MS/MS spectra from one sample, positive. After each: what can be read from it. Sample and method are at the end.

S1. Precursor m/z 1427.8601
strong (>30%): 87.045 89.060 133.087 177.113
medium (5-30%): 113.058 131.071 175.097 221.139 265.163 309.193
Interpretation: No annotation. RT = 12.1 min

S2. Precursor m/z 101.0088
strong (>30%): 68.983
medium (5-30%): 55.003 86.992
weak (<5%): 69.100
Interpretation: Likely inorganic or metal-containing ion. A better scan would help confirm this. RT = 12.5 min

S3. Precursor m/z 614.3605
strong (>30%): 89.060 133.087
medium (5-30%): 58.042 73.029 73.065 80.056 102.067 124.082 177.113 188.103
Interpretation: Unassigned. RT = 12.7 min

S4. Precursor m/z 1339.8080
strong (>30%): 89.060 [C4H9O2+] 133.087 [C6H13O3+]
medium (5-30%): 73.065 [C4H9O+] 87.044 [C4H7O2+] 115.074 117.091 [C6H13O2+] 131.070 [C6H11O3+] 175.097 [C8H15O4+] 177.113 [C8H17O4+] 221.140 [C10H21O5+]
Interpretation: Tentatively OCCOCCOCCOCCOCCOCCOCCOCCOCCOCCOCCOCCOCCOCCOCCOCCOCCOCCOCCOCCOCCOCCOCCOCCOCCOCCOCCOCCOCCOCCO or a related isomer (C60H122O31, [M+H]+). RT = 11.9 min

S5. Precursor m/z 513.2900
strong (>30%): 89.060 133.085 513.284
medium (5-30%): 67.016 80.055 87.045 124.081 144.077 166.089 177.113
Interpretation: No confident match or formula. RT = 12.2 min

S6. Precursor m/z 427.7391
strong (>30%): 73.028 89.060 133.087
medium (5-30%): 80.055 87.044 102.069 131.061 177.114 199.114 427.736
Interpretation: No confident match or formula. RT = 12.5 min

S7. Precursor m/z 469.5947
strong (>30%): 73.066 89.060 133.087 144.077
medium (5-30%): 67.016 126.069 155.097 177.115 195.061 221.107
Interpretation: Unknown. RT = 12.0 min

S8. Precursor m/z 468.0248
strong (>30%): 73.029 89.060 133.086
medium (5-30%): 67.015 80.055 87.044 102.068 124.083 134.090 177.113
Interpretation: No annotation. RT = 12.7 min

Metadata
Organism or sample type: Mus musculus
MS platform: 6545 Q-TOF LC/MS
Sample: material: bronchoalveolar lavage fluid; treatment: untreated; latitude and longitude as deposited: 40.00 N, 83.02 W; health: healthy; extract: chloroform-methanol-water (1:3:1)
Study: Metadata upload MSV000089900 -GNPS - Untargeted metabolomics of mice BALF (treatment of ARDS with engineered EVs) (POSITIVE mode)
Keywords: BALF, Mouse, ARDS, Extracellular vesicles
